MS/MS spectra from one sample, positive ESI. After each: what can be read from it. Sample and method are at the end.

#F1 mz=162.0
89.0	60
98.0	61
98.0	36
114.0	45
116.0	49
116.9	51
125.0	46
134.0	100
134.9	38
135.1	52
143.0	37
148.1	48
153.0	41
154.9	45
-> Reads as inorganic or metal-containing ion. Confidence 0.65. Eluted at 295 s.

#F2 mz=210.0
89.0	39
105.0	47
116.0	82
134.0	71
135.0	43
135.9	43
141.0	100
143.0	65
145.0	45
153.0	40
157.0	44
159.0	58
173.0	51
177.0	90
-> Reads as inorganic or metal-containing ion. Confidence 0.65. Eluted at 296 s.

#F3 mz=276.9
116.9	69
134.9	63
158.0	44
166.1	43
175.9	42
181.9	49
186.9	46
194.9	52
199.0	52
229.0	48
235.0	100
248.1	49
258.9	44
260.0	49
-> Reads as inorganic or metal-containing ion. Confidence 0.65. Eluted at 300 s.

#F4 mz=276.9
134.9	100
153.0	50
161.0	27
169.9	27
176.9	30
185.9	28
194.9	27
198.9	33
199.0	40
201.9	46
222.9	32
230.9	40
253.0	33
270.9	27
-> Reads as inorganic or metal-containing ion. Confidence 0.65. Eluted at 298 s.

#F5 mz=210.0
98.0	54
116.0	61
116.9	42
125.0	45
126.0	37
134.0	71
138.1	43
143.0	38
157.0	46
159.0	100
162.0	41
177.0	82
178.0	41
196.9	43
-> Reads as inorganic or metal-containing ion. Confidence 0.65. Eluted at 303 s.

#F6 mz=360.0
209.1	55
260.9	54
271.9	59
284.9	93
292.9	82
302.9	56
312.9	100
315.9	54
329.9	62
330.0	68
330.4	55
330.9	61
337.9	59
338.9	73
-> Reads as inorganic or metal-containing ion. Confidence 0.65. Eluted at 296 s.

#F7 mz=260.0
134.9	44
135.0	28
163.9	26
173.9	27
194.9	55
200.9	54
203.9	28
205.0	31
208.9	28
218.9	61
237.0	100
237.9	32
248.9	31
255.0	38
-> Reads as inorganic or metal-containing ion. Confidence 0.65. Eluted at 298 s.

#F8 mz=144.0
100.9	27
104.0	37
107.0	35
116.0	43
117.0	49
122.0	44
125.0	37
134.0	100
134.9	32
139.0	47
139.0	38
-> Reads as inorganic or metal-containing ion. Confidence 0.65. Eluted at 295 s.

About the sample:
Species: Homo sapiens
Acquired on: maXis
Material: sputum
Clinical group: cystic fibrosis
Method: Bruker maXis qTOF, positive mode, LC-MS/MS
Extract: ethyl acetate then methanol
Dataset: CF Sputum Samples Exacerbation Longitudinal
